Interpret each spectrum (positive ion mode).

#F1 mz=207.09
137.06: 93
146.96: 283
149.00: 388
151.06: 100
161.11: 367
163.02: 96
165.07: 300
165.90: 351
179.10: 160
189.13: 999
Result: Ion formula probably C9H11N4O2+. This spectrum alone may not be enough to confirm it. RT 1117 s.

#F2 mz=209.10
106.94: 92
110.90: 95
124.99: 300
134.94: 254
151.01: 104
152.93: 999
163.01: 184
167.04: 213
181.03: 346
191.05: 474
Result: Ion formula probably C15H13O+. This spectrum alone may not be enough to confirm it. RT 1297 s.

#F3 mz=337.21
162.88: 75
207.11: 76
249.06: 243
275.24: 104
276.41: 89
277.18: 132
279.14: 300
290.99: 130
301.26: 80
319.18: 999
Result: Ion formula probably C18H29N2O4+. This spectrum alone may not be enough to confirm it. RT 1380 s.

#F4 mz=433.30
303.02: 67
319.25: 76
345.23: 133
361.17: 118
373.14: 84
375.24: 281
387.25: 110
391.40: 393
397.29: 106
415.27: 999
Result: Ion formula probably C26H41O5+. This spectrum alone may not be enough to confirm it. RT 1405 s.

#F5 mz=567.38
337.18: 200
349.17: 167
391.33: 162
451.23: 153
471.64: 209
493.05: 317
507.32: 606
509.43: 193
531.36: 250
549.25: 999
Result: Ion formula probably C34H51N2O5+. This spectrum alone may not be enough to confirm it. RT 1414 s.

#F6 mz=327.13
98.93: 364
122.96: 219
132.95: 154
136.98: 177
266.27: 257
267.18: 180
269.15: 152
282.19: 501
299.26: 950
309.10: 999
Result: Ion formula probably C19H19O5+. This spectrum alone may not be enough to confirm it. RT 1463 s.

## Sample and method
Source: Hypericum perforatum
MS platform: LTQ
Preparation in this study: Botanical extracts fractionated by chromatography, selected by DPPH antioxidant assay; LC-MS/MS on an LTQ instrument.
Study design: Chromatography fractions from botanical extracts with demonstrated antioxidant activity in a DPPH assay were analysed by LC-MS/MS for molecular networking and dereplication in an undergraduate course. The runs cover several medicinal plant species.
Run details: material: aerial parts; method: LTQ LC-MS/MS
Title: Incorporating LC-MS/MS Analysis and the Dereplication of Natural Product Samples into an Upper-Division Undergraduate Laboratory Course
Tags: Botanicals, Antioxidants
MassIVE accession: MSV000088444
